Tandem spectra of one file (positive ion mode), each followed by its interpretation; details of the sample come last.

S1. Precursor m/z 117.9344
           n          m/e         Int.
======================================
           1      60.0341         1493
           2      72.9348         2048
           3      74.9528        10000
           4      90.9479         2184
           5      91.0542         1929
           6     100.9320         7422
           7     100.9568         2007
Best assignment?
Likely inorganic or metal-containing ion. Observed at 960 s.

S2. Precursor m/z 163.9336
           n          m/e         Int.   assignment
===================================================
           1      95.9443          516
           2     120.0237         1142
           3     135.9456          468
           4     145.0650          329
           5     145.9298         2795
           6     146.9077        10000 C3BrO2+ (loss of NH3)
What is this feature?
Best ion formula, uncertain: C3H3BrNO2+. Observed at 960 s.

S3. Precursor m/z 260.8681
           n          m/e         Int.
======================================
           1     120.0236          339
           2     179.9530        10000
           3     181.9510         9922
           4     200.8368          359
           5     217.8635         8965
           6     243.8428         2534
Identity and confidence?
Likely inorganic or metal-containing ion. Observed at 918 s.

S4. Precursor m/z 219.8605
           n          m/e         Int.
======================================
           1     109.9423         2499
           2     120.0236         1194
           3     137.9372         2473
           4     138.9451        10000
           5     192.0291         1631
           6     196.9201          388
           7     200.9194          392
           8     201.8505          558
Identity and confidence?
Likely inorganic or metal-containing ion. Observed at 958 s.

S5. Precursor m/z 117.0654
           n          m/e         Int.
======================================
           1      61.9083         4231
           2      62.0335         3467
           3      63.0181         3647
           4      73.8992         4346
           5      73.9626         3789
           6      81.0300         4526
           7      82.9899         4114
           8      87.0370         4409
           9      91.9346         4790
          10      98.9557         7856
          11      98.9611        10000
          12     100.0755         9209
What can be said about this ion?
Best ion formula, uncertain: C4H9N2O2+. Some main peaks are unassigned, so the spectrum may be mixed. Observed at 954 s.

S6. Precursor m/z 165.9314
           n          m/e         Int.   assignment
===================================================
           1      86.0601          305
           2      97.9423          457
           3     120.0236         2277
           4     123.9757         7275
           5     137.9550          525
           6     148.9057        10000 C3H2BrS+ (loss of NH3)
Annotation?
Best ion formula, uncertain: C3H5BrNS+. Observed at 945 s.

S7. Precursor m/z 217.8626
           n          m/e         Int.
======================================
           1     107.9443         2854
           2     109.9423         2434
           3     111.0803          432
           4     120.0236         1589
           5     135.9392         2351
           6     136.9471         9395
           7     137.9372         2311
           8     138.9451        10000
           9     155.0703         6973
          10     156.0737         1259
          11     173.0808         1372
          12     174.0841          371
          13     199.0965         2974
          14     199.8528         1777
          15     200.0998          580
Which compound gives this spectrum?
Likely inorganic or metal-containing ion. Observed at 927 s.

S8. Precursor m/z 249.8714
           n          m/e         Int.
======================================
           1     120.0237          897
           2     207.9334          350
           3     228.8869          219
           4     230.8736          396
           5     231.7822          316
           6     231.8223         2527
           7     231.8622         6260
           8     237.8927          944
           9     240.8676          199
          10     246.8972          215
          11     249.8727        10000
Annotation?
Likely inorganic or metal-containing ion. Observed at 942 s.

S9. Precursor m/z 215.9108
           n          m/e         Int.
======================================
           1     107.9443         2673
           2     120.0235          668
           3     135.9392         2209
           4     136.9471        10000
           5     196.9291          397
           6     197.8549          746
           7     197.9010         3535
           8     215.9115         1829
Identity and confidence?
Likely inorganic or metal-containing ion. Observed at 973 s.

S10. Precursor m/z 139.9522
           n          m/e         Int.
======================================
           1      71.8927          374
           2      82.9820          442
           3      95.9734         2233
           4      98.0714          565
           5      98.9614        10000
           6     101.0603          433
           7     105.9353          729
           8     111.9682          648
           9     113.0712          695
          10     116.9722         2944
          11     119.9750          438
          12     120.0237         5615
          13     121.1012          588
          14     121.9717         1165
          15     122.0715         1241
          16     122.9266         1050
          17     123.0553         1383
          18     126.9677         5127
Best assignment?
Mass differences fit NH3 to 122.9266. Observed at 979 s.

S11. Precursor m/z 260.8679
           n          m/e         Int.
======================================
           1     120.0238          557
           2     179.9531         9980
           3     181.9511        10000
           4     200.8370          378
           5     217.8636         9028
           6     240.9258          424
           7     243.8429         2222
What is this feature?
Likely inorganic or metal-containing ion. Observed at 981 s.

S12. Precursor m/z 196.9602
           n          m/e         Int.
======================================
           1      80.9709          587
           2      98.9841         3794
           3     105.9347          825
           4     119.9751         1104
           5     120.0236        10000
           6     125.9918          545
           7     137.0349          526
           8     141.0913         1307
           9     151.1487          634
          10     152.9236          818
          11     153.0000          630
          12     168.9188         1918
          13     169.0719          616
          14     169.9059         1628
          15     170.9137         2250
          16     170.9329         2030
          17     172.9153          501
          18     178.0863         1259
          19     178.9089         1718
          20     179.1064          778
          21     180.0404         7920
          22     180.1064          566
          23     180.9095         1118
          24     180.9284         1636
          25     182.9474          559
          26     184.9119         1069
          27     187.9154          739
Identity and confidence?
Mass differences fit H3PO4 to 98.9841. Observed at 970 s.

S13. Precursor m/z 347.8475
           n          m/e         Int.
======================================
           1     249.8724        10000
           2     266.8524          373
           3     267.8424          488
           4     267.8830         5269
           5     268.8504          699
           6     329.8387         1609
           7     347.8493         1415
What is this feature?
Likely inorganic or metal-containing ion. Observed at 919 s.

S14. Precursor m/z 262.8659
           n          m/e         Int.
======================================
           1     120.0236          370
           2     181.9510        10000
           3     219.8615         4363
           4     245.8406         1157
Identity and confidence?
Likely inorganic or metal-containing ion. Observed at 924 s.

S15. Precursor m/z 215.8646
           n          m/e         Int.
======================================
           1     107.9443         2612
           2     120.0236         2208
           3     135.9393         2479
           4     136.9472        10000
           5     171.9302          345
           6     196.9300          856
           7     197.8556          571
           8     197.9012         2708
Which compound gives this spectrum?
Likely inorganic or metal-containing ion. Observed at 968 s.

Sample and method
Source given for the study: environmental samples
Acquired on: LTQ Orbitrap Velos Pro
Study design: Stream water from hydraulic-fracturing-impacted and unimpacted streams was amended with the biocide DBNPA and incubated in microcosms. The study looks for DBNPA degradation products and brominated by-products over time in biotic and abiotic microcosms.
Setting: East Elk stream
Material: stream water
Health: hydraulic fracturing unimpacted
Time: day 21
Microcosm type: biotic
Treatment: DBNPA biocide
Data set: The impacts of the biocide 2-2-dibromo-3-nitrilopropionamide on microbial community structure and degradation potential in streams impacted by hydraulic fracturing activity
